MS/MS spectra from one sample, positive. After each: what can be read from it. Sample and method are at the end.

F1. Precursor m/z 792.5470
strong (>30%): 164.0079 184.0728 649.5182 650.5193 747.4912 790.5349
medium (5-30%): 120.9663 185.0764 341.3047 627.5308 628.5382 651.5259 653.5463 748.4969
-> Losses from the precursor: C2H7N to 747.4912, C2H8NO4P to 651.5259. Elutes at 10.6 min.

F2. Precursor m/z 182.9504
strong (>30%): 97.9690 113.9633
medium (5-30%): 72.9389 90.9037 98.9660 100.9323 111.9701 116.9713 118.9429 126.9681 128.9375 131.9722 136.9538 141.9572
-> Likely inorganic or metal-containing ion. Confidence 0.80. Elutes at 1.5 min.

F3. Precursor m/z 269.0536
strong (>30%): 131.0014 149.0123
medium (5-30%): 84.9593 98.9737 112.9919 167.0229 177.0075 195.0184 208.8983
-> Likely metal adduct ion. Confidence 0.70. Elutes at 5.1 min.

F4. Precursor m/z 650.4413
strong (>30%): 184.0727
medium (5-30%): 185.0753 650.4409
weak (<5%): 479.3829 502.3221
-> Likely the lipid PC 25:1;O (C33H64NO9P, [M+H]+). Confidence 0.72. Elutes at 8.0 min.
Assigned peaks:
m/z 650.4409 C33H65NO9P+ precursor
m/z 184.0727 C5H15NO4P+

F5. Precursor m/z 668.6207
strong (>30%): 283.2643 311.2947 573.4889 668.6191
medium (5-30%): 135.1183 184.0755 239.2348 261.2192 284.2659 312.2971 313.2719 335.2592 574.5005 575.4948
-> Tentative composition C41H82NO5+. Confidence 0.55. Elutes at 8.5 min.
Assigned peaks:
m/z 668.6191 C41H82NO5+ precursor
m/z 335.2592 C21H35O3+
m/z 311.2947 C20H39O2+
m/z 283.2643 C18H35O2+

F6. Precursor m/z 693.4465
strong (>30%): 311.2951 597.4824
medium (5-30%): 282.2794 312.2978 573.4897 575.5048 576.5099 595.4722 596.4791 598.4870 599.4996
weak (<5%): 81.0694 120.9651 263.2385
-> C37H67NaO8P+; most likely C37H67O8P as [M+Na]+. No structure assigned. Elutes at 11.0 min.

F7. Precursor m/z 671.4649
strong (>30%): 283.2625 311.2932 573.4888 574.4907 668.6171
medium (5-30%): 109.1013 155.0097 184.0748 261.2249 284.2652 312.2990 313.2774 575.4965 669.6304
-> Tentative composition C37H68O8P+. This spectrum alone may not be enough to confirm it. Elutes at 8.4 min.

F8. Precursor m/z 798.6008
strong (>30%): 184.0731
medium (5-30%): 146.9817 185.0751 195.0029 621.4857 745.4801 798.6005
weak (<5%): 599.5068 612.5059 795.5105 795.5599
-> Composition C45H85NO8P+; not identified further. Class: Glycerophospholipids. A better scan would help confirm this. Confidence 0.94. Elutes at 10.2 min.
Assigned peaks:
m/z 798.6005 C45H85NO8P+ precursor
m/z 621.4857 C34H70O7P+
m/z 184.0731 C5H15NO4P+

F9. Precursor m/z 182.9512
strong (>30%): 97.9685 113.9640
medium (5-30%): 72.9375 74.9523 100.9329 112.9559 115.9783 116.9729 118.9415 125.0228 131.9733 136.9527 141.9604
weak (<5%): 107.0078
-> Likely inorganic or metal-containing ion. Confidence 0.80. Elutes at 0.4 min.

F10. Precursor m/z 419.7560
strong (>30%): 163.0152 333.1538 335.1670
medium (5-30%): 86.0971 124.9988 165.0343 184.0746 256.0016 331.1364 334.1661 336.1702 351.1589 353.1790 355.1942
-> No annotation. Elutes at 7.7 min.

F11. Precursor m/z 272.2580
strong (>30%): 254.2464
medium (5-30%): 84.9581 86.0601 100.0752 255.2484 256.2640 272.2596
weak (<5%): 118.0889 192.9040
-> Composition C16H34NO2+; not identified further. A better scan would help confirm this. Elutes at 6.0 min.

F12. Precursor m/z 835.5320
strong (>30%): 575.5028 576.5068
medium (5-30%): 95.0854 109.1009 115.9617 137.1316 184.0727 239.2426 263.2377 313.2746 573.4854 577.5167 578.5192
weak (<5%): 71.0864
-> A weak lead: PI 34:2, C43H79O13P, [M+H]+. Confidence 0.63. Elutes at 6.8 min.
Assigned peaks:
m/z 575.5028 C37H67O4+
m/z 313.2746 C19H37O3+
m/z 263.2377 C18H31O+
m/z 137.1316 C10H17+
m/z 109.1009 C8H13+
m/z 95.0854 C7H11+
m/z 71.0864 C5H11+

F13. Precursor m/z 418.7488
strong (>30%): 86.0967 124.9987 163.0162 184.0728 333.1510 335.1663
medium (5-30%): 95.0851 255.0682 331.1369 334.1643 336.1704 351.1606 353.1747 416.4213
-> Not annotated. Elutes at 9.3 min.

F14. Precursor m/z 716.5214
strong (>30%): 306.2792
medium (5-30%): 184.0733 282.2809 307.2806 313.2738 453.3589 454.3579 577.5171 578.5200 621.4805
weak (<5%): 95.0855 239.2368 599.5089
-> Tentatively LNAPE 16:0/N-18:2, CCCCCC=CCC=CCCCCCCCC(=O)NCCOP(=O)(O)OCC(O)COC(=O)CCCCCCCCCCCCCCC or a related isomer (C39H74NO8P, [M+H]+). Confidence 0.66. Elutes at 7.6 min.
Assigned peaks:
m/z 577.5171 C37H69O4+
m/z 453.3589 C27H49O5+
m/z 313.2738 C19H37O3+
m/z 306.2792 C20H36NO+
m/z 184.0733 C5H15NO4P+
Ranked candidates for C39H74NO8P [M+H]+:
LNAPE 16:0/N-18:2, CCCCCC=CCC=CCCCCCCCC(=O)NCCOP(=O)(O)OCC(O)COC(=O)CCCCCCCCCCCCCCC (0.66)
CCCCCC=CCC=CCCCCCCCC(=O)NCCOP(=O)(O)OCC(COCCCCCCCCCCCCCC)OC(C)=O (0.08)
CCCCCC=CCC=CCCCCCCCC(=O)NCCOP(=O)(O)OCC(COCCCCCCCCCCC(C)C)OC(=O)CC (0.04)
something else (0.22)

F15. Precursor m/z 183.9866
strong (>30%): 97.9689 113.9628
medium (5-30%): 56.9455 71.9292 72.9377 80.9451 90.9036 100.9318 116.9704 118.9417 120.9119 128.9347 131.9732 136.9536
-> Likely inorganic or metal-containing ion. Confidence 0.80. Elutes at 2.1 min.

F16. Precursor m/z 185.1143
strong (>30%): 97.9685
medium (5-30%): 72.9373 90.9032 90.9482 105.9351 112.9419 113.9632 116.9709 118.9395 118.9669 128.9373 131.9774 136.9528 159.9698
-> Likely inorganic or metal-containing ion. Confidence 0.80. Elutes at 3.7 min.

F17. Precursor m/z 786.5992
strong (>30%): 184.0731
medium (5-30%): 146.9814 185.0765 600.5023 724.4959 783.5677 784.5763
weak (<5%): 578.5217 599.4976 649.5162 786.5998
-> Tentative composition C44H85NO8P+. A better scan would help confirm this. Confidence 0.76. Elutes at 10.4 min.
Assigned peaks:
m/z 786.5998 C44H85NO8P+ precursor
m/z 184.0731 C5H15NO4P+

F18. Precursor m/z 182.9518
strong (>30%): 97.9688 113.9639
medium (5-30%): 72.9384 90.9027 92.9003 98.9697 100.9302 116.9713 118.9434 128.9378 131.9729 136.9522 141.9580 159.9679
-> Likely inorganic or metal-containing ion. Confidence 0.80. Elutes at 3.2 min.

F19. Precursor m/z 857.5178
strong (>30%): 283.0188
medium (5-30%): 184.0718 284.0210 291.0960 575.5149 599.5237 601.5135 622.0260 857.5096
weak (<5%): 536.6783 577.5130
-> C43H79NaO13P+; most likely C43H79O13P as [M+Na]+. No structure assigned. Class: Glycerophospholipids. A better scan would help confirm this. Confidence 0.89. Elutes at 6.9 min.
Assigned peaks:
m/z 857.5096 C43H79NaO13P+ precursor
m/z 599.5237 C36H71O6+
m/z 291.0960 C10H21NaO6P+
m/z 283.0188 C6H13NaO9P+

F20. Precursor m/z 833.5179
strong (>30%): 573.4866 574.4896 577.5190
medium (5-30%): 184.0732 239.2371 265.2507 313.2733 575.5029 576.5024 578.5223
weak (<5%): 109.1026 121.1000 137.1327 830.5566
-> C43H78O13P+; most likely C43H77O13P as [M+H]+. No structure assigned. Class: Glycerophospholipids. Confidence 0.89. Elutes at 9.0 min.
Assigned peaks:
m/z 577.5190 C37H69O4+
m/z 575.5029 C37H67O4+
m/z 573.4866 C37H65O4+
m/z 313.2733 C19H37O3+
m/z 239.2371 C16H31O+
m/z 184.0732 C9H12O4+•

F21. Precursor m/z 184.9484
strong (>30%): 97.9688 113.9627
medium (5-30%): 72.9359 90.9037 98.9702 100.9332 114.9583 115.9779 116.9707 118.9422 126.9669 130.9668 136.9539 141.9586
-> Likely inorganic or metal-containing ion. Confidence 0.80. Elutes at 1.0 min.

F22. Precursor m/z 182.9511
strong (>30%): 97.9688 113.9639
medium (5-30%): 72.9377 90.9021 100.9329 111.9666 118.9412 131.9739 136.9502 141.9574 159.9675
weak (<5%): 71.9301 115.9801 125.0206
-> Likely inorganic or metal-containing ion. Confidence 0.80. Elutes at 1.0 min.

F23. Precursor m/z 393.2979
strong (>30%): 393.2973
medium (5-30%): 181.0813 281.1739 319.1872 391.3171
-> Composition C22H42NaO4+; not identified further. A better scan would help confirm this. Elutes at 9.7 min.

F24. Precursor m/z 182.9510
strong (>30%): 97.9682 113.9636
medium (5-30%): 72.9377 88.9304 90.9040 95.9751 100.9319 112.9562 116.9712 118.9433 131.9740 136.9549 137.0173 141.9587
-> Likely inorganic or metal-containing ion. Confidence 0.80. Elutes at 2.7 min.

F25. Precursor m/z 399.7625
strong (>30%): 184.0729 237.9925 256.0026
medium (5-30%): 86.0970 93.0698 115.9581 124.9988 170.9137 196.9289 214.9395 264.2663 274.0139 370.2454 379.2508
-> No confident match or formula. Elutes at 8.9 min.

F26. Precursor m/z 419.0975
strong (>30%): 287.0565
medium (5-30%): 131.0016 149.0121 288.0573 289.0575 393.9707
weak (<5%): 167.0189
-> Composition C20H19O10+; not identified further. Elutes at 3.2 min.

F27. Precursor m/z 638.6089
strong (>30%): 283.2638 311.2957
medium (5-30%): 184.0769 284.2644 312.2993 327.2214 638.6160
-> Tentative composition C40H80NO4+. Confidence 0.85. Elutes at 10.5 min.
Assigned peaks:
m/z 638.6160 C40H80NO4+ precursor
m/z 311.2957 C20H39O2+
m/z 283.2638 C18H35O2+

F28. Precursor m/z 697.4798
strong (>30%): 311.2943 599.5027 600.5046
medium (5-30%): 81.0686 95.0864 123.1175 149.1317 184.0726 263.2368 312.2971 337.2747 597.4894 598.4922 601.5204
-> C39H70O8P+; most likely C39H69O8P as [M+H]+. No structure assigned. Class: Glycerophospholipids. Confidence 0.93. Elutes at 8.1 min.
Assigned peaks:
m/z 601.5204 C39H69O4+ loss of HO4P
m/z 599.5027 C39H67O4+ loss of H3PO4
m/z 597.4894 C39H65O4+ loss of H5O4P
m/z 337.2747 C21H37O3+
m/z 311.2943 C20H39O2+
m/z 263.2368 C18H31O+
m/z 184.0726 C9H12O4+•
m/z 149.1317 C11H17+
m/z 123.1175 C9H15+
m/z 95.0864 C7H11+

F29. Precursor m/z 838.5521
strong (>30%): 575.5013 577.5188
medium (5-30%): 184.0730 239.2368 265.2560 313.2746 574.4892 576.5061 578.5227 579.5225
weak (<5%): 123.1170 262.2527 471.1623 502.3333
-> A weak lead: PI 34:1, C43H81O13P, [M+H]+. What was isolated is the M+1 isotope of that ion. Confidence 0.56. Elutes at 8.4 min.

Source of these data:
Instrument: maXis
Run details: blank injection
This injection: method: C18 RP-UPLC, Bruker maXis Impact QTOF; material: food; extract: ethanol
Study: ONR - Human Diet - QTOF
Keywords: food
Repository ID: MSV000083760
